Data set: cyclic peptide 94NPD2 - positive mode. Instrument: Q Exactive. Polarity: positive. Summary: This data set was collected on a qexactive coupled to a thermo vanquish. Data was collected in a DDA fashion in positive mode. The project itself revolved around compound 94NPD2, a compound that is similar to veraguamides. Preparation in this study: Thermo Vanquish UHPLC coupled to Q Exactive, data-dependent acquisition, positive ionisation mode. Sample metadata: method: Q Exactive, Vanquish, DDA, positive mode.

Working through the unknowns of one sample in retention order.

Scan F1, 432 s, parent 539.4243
57.0704   11 <C4H9+>; 71.0859   10 <C5H11+>; 85.1014   7 <C6H13+>; 175.0157   100 <C6H8O4P+>; 176.0190   8
Annotation: C32H60O4P+; most likely C32H59O4P as [M+H]+. No structure assigned.
Ranked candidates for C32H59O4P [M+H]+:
- phenyl ditridecyl phosphate, CCCCCCCCCCCCCOP(=O)(OCCCCCCCCCCCCC)Oc1ccccc1: 27%
- CC(C)CCCCCCCCCCOP(=O)(OCCCCCCCCCCC(C)C)Oc1ccccc1 (in silico): 4%
- not listed: 69%

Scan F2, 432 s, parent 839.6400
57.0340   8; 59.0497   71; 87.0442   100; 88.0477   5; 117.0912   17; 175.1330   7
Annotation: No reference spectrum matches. Formula: undetermined. Small ions: 87.0442 C4H7O2+, 59.0497 C3H7O+, 57.0340 C3H5O+.

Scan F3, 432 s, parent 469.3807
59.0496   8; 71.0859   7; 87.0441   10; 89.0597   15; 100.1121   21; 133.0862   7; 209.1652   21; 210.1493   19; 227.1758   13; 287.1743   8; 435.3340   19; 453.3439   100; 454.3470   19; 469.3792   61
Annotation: Tentative composition C26H55NaO3P+. Another ion of the same compound would help confirm this.

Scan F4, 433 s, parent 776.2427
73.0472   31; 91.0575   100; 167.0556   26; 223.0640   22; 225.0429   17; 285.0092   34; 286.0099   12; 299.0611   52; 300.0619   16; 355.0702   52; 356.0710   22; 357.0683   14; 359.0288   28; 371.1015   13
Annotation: Reads as siloxane background ion.

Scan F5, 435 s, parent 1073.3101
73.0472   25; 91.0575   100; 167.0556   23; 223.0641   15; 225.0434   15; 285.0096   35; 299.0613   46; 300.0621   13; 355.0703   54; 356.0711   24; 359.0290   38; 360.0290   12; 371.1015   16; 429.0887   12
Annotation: Reads as siloxane background ion.

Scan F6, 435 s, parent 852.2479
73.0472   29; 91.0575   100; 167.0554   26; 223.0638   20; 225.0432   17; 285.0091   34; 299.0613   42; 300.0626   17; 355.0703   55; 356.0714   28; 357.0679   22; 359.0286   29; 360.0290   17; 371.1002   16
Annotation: Reads as siloxane background ion.

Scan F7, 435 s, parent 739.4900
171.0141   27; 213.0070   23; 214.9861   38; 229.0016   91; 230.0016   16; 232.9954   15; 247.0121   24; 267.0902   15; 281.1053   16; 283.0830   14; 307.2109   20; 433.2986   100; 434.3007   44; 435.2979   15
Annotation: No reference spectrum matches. Formula: undetermined.

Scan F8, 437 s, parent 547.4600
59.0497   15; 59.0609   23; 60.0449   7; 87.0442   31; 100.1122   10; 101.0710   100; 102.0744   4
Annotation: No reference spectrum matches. Formula: undetermined. Small ions: 101.0710 C4H9N2O+, 100.1122 C6H14N+, 87.0442 C4H7O2+, 60.0449 C2H6NO+, 59.0609 C2H7N2+, 59.0497 C3H7O+.

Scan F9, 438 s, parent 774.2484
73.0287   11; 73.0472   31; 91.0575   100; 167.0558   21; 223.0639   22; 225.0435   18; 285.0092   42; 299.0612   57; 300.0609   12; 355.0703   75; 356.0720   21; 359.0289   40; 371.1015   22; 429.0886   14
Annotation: Reads as siloxane background ion.

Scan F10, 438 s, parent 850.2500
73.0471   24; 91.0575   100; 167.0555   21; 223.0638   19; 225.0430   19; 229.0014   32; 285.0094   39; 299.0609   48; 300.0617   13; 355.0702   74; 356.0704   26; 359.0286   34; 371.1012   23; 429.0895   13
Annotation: Reads as siloxane background ion.

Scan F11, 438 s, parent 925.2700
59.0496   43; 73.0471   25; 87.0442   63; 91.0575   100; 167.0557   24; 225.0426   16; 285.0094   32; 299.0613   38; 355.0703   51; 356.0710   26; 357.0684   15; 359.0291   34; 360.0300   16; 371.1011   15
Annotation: Reads as siloxane background ion.

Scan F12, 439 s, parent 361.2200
57.0704   9 <C4H9+>; 90.9768   28; 107.9669   4; 129.0183   100 <C5H5O4+>; 130.0217   6; 157.0131   8 <C6H5O5+>; 158.9642   16; 163.0757   7 <C10H11O2+>; 185.0810   54 <C9H13O4+>; 186.0848   5; 226.9517   5
Annotation: [M+H]+ of C18H32O7; best candidate, uncertain: Tributyl citrate, CCCCOC(=O)CC(O)(CC(=O)OCCCC)C(=O)OCCCC. Likely class: Carboxylic acids and derivatives.
Ranked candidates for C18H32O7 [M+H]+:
- Tributyl citrate, CCCCOC(=O)CC(O)(CC(=O)OCCCC)C(=O)OCCCC: 58%
- dibutyl 2-(1-butylperoxyethenyl)-2-hydroxybutanedioate, C=C(OOCCCC)C(O)(CC(=O)OCCCC)C(=O)OCCCC: 12%
- tris(2-methylpropyl) 2-hydroxypropane-1,2,3-tricarboxylate, CC(C)COC(=O)CC(O)(CC(=O)OCC(C)C)C(=O)OCC(C)C: 4%
- CCCCOC(=O)CC(O)(CC(=O)OCC(C)C)C(=O)OCC(C)C: 4%
- not listed: 22%

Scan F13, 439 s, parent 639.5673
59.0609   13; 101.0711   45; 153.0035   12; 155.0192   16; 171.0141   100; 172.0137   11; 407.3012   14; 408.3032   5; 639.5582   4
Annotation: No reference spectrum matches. Formula: undetermined. Small ions: 101.0711 C4H9N2O+, 59.0609 C2H7N2+.

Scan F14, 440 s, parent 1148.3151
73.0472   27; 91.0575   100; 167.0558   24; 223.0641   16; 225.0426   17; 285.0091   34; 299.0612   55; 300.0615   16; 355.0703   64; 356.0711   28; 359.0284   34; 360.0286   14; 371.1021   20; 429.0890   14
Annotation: Reads as siloxane background ion.

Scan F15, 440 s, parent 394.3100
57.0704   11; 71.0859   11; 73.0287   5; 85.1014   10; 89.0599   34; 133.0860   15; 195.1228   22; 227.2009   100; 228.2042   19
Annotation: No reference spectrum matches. Candidate ion formulas, none certain: C20H45NO4P+, score 0.15. Small ions: 89.0599 C4H9O2+, 85.1014 C6H13+, 71.0859 C5H11+, 57.0704 C4H9+. Often a marker: 89.0599 (polyethylene glycol unit); isomers are possible.

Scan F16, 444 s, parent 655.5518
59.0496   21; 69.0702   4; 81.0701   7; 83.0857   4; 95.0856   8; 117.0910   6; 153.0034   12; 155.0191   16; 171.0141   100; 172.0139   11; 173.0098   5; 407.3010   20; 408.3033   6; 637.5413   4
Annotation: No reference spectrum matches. Formula: undetermined. Small ions: 95.0856 C7H11+, 81.0701 C6H9+, 59.0496 C3H7O+.

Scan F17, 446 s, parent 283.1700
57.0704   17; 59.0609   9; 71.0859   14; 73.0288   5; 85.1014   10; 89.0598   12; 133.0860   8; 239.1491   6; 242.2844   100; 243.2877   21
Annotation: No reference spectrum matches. Formula: undetermined. Small ions: 89.0598 C4H9O2+, 85.1014 C6H13+, 73.0288 C3H5O2+, 71.0859 C5H11+, 59.0609 C2H7N2+, 57.0704 C4H9+.

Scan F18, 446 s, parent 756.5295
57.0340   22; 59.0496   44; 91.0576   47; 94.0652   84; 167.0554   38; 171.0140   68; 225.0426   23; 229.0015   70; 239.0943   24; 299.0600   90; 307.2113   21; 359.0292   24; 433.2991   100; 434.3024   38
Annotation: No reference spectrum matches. Formula: undetermined. Small ions: 94.0652 C6H8N+, 59.0496 C3H7O+, 57.0340 C3H5O+.

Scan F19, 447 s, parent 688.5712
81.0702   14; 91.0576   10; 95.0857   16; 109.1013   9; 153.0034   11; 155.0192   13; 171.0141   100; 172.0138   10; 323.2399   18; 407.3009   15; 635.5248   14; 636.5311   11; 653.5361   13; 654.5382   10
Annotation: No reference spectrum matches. Formula: undetermined. Neutral losses: H2O + NH3 to 653.5361. Small ions: 109.1013 C8H13+, 95.0857 C7H11+, 81.0702 C6H9+.

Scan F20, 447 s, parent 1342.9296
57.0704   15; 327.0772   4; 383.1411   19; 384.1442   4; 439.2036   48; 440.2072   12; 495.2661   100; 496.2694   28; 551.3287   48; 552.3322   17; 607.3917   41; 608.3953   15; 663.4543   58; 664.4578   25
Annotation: Composition C84H130NO8P2+; not identified further. Another ion of the same compound would help confirm this.

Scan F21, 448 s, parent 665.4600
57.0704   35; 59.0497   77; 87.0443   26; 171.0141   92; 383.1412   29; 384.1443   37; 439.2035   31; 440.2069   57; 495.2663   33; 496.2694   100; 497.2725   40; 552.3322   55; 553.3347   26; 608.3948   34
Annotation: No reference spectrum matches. Formula: undetermined. Small ions: 87.0443 C4H7O2+, 59.0497 C3H7O+, 57.0704 C4H9+.

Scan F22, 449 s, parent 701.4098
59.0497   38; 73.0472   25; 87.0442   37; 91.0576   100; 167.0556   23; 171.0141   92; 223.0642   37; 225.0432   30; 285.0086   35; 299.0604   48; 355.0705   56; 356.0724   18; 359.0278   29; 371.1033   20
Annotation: Tentative composition C42H63KO4P+. Another ion of the same compound would help confirm this.

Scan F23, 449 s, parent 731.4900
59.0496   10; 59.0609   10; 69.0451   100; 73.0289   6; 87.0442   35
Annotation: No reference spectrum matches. Formula: undetermined. Small ions: 87.0442 C4H7O2+, 73.0289 C3H5O2+, 69.0451 C3H5N2+, 59.0609 C2H7N2+, 59.0496 C3H7O+.

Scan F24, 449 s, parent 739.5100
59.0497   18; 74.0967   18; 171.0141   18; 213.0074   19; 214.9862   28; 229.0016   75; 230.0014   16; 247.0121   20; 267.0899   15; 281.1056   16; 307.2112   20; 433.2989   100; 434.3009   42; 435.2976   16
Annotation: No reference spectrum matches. Formula: undetermined. Small ions: 74.0967 C4H12N+, 59.0497 C3H7O+.

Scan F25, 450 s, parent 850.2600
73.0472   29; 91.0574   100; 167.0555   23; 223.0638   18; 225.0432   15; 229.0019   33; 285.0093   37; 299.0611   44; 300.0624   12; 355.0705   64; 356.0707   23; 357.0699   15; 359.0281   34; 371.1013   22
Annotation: Reads as siloxane background ion.

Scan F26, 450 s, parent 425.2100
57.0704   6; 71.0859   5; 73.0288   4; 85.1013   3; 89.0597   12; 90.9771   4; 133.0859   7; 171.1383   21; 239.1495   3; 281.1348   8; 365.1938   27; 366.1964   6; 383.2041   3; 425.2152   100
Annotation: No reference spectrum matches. Formula: undetermined. Small ions: 89.0597 C4H9O2+, 85.1013 C6H13+, 73.0288 C3H5O2+, 71.0859 C5H11+, 57.0704 C4H9+. Often a marker: 89.0597 (polyethylene glycol unit); isomers are possible.

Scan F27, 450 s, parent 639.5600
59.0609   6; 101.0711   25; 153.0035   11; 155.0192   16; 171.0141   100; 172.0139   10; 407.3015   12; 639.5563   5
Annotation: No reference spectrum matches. Formula: undetermined. Small ions: 101.0711 C4H9N2O+, 59.0609 C2H7N2+.

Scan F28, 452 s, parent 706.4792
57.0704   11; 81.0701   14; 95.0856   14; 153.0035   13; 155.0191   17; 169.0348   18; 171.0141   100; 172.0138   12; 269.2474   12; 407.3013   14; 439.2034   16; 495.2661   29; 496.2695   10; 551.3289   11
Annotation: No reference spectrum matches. Formula: undetermined. Small ions: 95.0856 C7H11+, 81.0701 C6H9+, 57.0704 C4H9+.

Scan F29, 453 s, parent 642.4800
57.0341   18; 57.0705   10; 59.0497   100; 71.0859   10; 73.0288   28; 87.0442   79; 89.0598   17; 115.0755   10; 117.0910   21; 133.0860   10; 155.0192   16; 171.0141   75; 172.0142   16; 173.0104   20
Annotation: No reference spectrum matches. Formula: undetermined. Small ions: 89.0598 C4H9O2+, 87.0442 C4H7O2+, 73.0288 C3H5O2+, 71.0859 C5H11+, 59.0497 C3H7O+, 57.0705 C4H9+, 57.0341 C3H5O+. Often a marker: 89.0598 (polyethylene glycol unit); isomers are possible.
